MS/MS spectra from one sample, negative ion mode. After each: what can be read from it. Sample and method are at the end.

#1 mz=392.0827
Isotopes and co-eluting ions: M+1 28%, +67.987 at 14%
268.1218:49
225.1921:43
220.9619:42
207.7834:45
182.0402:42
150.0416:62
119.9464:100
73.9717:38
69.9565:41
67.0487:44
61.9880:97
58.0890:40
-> Tentative composition C13H15N5NaO8-. Another ion of the same compound would help confirm this. Some main peaks are unassigned, so the spectrum may be mixed. Eluted at 314 s. CE 35.

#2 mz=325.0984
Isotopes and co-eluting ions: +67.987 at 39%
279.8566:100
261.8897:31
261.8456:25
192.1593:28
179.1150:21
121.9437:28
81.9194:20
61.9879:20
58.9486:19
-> Ion formula C12H14N5O6-; adduct and structure open. The selected precursor is its M+1 isotope peak. Eluted at 314 s. CE 35.

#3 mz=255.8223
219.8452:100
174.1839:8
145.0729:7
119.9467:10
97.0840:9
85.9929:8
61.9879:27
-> Likely inorganic or metal-containing ion. A better scan would help confirm this. Confidence 0.78. Eluted at 314 s. CE 35.

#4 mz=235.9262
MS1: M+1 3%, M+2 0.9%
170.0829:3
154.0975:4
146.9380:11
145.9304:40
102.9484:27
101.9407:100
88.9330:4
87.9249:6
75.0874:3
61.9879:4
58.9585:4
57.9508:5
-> Likely inorganic or metal-containing ion. Confidence 0.80. Eluted at 315 s. CE 35.

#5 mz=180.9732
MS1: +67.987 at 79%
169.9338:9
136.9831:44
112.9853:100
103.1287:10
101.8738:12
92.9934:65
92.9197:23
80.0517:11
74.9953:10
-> Likely Trifluoroacetic acid, O=C(O)C(F)(F)F (C2HF3O2, [M-H+HCOONa]-). Class: Carboxylic acids and derivatives. Another ion of the same compound would help confirm this. Confidence 0.74. Eluted at 316 s. CE 35.
Assigned peaks: 112.9853: C2F3O2-; 136.9831: C2HF3NaO2-

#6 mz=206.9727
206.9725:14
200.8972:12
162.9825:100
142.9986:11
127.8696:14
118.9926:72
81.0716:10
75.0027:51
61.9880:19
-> Likely inorganic or metal-containing ion. A better scan would help confirm this. Confidence 0.78. Eluted at 316 s. CE 35.

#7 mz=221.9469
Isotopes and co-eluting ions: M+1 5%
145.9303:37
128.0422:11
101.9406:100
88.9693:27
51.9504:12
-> Likely inorganic or metal-containing ion. Confidence 0.80. Eluted at 316 s. CE 35.

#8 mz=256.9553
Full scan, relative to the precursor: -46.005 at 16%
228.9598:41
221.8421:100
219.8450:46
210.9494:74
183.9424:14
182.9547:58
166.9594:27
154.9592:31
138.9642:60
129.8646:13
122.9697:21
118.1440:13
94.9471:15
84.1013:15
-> Likely inorganic or metal-containing ion. Confidence 0.80. Eluted at 316 s. CE 35.

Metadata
Species: Vibrio cholerae
MS platform: Thermo Fusion Orbitrap
This injection: strain: N16961 background; method: rp neg; material: bacterial cells; factor: mutanat; sample source: Bacterial origin
Data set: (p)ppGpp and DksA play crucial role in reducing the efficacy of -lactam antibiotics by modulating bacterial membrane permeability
